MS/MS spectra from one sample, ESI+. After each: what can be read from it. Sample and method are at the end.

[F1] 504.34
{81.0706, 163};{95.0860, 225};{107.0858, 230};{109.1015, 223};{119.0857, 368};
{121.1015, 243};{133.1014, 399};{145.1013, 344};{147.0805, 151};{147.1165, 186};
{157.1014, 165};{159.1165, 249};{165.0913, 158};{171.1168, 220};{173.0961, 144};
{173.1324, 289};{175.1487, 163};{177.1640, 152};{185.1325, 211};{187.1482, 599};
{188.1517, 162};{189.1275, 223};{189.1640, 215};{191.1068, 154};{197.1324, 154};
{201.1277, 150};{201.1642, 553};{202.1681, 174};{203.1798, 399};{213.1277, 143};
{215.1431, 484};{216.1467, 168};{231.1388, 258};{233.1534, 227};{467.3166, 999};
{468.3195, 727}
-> C30H47O6+; most likely C30H46O6 as [M+H]+. No structure assigned. The selected precursor is its M+1 isotope peak. Confidence 0.90. Elutes at 243 s.

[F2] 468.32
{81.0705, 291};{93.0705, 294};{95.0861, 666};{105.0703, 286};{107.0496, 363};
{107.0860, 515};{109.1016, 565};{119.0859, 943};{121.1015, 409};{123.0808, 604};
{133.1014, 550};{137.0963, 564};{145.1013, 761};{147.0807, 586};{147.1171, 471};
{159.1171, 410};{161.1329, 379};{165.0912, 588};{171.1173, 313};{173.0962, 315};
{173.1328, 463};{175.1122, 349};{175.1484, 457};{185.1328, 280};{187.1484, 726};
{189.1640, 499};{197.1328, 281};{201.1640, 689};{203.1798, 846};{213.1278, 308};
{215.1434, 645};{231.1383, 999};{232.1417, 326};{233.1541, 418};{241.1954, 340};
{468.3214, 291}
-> Low-mass fragments fit 173.1328 C13H17+, 171.1173 C13H15+, 165.0912 C10H13O2+, 161.1329 C12H17+, 159.1171 C12H15+, 147.1171 C11H15+, 145.1013 C11H13+, 137.0963 C9H13O+, 133.1014 C10H13+, 123.0808 C8H11O+, 121.1015 C9H13+, 119.0859 C9H11+, 109.1016 C8H13+, 107.0860 C8H11+, 107.0496 C7H7O+, 105.0703 C8H9+, 95.0861 C7H11+, 93.0705 C7H9+. Formula: undetermined. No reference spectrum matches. Elutes at 243 s.

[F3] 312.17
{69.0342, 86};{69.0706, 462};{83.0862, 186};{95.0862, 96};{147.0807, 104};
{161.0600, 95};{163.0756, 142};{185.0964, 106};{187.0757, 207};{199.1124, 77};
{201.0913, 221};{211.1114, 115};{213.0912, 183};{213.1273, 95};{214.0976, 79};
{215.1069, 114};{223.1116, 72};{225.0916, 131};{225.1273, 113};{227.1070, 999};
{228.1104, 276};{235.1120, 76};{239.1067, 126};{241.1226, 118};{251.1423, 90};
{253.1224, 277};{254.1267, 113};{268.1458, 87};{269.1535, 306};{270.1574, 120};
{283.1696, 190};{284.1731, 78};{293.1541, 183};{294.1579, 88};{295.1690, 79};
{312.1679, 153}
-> Low-mass fragments fit 95.0862 C7H11+. Formula: undetermined. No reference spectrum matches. Elutes at 243 s.

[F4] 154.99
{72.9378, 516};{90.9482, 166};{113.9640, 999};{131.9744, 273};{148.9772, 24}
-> Reads as inorganic or metal-containing ion. Confidence 0.80. Elutes at 244 s.

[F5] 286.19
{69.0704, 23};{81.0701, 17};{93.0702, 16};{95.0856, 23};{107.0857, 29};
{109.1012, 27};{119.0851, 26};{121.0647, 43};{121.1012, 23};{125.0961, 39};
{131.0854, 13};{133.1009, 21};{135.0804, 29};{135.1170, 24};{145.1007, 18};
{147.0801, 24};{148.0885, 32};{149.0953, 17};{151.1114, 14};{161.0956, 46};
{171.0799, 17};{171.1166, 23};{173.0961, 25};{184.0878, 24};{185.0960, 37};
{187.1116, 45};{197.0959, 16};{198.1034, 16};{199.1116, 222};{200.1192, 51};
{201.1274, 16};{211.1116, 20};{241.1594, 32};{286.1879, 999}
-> Low-mass fragments fit 171.1166 C13H15+, 151.1114 C10H15O+, 147.0801 C10H11O+, 145.1007 C11H13+, 135.1170 C10H15+, 135.0804 C9H11O+, 133.1009 C10H13+, 131.0854 C10H11+, 125.0961 C8H13O+, 121.1012 C9H13+, 121.0647 C8H9O+, 119.0851 C9H11+, 109.1012 C8H13+, 107.0857 C8H11+, 95.0856 C7H11+, 93.0702 C7H9+, 81.0701 C6H9+, 69.0704 C5H9+. Formula: undetermined. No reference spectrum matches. Elutes at 246 s.

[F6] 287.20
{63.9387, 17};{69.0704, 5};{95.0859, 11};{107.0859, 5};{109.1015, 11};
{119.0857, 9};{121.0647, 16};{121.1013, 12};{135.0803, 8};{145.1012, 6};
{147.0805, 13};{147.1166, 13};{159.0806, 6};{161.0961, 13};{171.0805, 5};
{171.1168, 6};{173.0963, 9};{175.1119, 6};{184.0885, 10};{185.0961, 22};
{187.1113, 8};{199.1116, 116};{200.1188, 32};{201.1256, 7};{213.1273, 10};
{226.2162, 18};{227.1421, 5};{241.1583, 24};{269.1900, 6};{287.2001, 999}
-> Low-mass fragments fit 171.1168 C13H15+, 147.1166 C11H15+, 135.0803 C9H11O+, 121.1013 C9H13+, 121.0647 C8H9O+, 119.0857 C9H11+, 109.1015 C8H13+, 95.0859 C7H11+. Formula: undetermined. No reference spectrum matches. Elutes at 246 s.

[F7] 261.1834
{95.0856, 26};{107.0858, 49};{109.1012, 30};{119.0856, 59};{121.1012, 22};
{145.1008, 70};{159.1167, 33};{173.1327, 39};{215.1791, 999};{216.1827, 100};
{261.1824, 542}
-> Low-mass fragments fit 145.1008 C11H13+, 119.0856 C9H11+. Formula: undetermined. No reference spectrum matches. Elutes at 248 s.

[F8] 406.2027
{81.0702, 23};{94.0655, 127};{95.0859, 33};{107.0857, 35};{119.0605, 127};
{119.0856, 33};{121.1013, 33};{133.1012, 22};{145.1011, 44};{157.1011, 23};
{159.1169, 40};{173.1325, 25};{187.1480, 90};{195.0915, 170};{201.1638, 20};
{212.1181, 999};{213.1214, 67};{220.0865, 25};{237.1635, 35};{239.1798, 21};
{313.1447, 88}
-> Low-mass fragments fit 119.0605 C7H7N2+, 94.0655 C6H8N+. Formula: undetermined. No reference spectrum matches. Elutes at 248 s.

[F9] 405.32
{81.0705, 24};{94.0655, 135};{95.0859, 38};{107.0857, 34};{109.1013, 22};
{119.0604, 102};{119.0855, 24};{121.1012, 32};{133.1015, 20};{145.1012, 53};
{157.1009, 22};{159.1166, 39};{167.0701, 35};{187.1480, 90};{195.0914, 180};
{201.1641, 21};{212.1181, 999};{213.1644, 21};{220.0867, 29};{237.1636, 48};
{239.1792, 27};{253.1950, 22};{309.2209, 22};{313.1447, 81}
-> Low-mass fragments fit 145.1012 C11H13+, 119.0604 C7H7N2+, 94.0655 C6H8N+. Formula: undetermined. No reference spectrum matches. Elutes at 249 s.

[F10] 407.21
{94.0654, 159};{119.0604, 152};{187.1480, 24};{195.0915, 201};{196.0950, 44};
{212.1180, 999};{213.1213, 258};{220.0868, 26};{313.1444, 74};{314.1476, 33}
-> Low-mass fragments fit 119.0604 C7H7N2+, 94.0654 C6H8N+. Formula: undetermined. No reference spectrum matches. Elutes at 249 s.

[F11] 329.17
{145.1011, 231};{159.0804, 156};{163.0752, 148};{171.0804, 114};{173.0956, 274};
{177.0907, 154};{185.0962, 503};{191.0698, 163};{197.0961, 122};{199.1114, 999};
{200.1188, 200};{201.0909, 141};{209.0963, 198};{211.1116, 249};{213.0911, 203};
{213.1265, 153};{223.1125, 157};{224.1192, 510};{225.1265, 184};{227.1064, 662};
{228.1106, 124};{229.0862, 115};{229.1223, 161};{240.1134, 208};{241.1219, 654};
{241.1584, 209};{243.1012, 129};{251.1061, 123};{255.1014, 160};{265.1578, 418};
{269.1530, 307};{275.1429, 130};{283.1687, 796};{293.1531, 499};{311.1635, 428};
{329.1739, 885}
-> Likely calcium adduct ion: CaC15H31NO2S+. Confidence 0.51. Elutes at 250 s.

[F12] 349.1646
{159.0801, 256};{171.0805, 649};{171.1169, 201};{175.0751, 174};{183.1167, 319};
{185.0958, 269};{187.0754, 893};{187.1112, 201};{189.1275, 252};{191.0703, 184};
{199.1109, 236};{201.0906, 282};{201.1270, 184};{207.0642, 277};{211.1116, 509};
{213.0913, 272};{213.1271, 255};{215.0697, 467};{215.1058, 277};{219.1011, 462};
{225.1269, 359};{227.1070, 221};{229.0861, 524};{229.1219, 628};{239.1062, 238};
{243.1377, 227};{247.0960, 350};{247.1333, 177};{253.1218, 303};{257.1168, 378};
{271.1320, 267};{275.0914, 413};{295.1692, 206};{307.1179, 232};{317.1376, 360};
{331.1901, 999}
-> Low-mass fragments fit 171.1169 C13H15+. Formula: undetermined. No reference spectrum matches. Elutes at 250 s.

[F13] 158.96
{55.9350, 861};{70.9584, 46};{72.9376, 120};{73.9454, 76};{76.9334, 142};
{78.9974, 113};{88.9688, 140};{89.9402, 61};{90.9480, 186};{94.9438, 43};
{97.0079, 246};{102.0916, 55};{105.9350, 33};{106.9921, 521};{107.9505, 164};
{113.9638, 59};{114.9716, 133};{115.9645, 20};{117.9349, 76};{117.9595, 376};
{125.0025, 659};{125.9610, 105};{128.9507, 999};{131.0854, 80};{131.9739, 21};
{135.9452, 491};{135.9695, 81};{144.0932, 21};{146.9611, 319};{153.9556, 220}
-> Reads as inorganic or metal-containing ion. Confidence 0.80. Elutes at 251 s.

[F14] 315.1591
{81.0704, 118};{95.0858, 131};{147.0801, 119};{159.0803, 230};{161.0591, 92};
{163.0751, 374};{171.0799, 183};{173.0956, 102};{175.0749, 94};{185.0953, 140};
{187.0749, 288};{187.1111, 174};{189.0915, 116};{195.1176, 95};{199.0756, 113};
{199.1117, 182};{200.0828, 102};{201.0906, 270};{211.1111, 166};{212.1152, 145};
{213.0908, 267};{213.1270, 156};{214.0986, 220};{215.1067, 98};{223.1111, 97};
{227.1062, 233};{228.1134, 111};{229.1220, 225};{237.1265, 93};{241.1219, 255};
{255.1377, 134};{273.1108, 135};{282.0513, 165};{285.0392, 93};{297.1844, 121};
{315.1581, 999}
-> Low-mass fragments fit 147.0801 C10H11O+, 95.0858 C7H11+, 81.0704 C6H9+. Formula: undetermined. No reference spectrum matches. Elutes at 251 s.

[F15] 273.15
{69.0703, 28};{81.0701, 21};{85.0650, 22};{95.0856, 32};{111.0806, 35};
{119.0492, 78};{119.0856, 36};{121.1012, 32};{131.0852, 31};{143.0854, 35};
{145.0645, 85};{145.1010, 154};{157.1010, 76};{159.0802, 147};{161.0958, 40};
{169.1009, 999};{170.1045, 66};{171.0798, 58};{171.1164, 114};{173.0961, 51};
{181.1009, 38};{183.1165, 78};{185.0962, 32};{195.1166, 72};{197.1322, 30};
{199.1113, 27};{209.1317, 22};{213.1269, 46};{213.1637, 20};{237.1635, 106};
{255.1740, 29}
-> Low-mass fragments fit 171.1164 C13H15+, 169.1009 C13H13+, 157.1010 C12H13+, 145.1010 C11H13+. Formula: undetermined. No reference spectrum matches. Elutes at 252 s.

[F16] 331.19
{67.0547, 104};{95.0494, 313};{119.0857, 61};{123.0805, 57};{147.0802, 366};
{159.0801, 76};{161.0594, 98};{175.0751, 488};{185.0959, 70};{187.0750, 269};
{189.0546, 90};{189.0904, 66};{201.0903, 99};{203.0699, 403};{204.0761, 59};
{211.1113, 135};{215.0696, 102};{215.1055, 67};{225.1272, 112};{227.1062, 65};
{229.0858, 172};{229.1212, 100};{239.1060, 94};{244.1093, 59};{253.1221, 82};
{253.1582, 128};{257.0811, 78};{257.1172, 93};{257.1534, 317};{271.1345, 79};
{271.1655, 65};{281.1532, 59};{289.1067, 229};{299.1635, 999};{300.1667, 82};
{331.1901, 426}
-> Low-mass fragments fit 123.0805 C8H11O+, 119.0857 C9H11+, 95.0494 C6H7O+, 67.0547 C5H7+. Formula: undetermined. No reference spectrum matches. Elutes at 252 s.

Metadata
Sample origin: Euphorbiaceae
Acquired on: Q-Exactive Plus
Preparation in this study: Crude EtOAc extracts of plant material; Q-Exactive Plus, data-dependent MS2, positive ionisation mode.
Study design: A collection of crude ethyl acetate extracts from New Caledonian Euphorbiaceae plant species, profiled by untargeted LC-MS/MS for natural product discovery and molecular networking. Each run is a different plant sample, so there is no designed comparison between conditions.
Material: plant crude extract
Extract: ethyl acetate
Method: Q-Exactive Plus, ddMS2, positive mode
Setting: New Caledonia
Title: New Caledonian Euphorbiaceae part1
Keywords: euphorbiaceae, new-caledonia
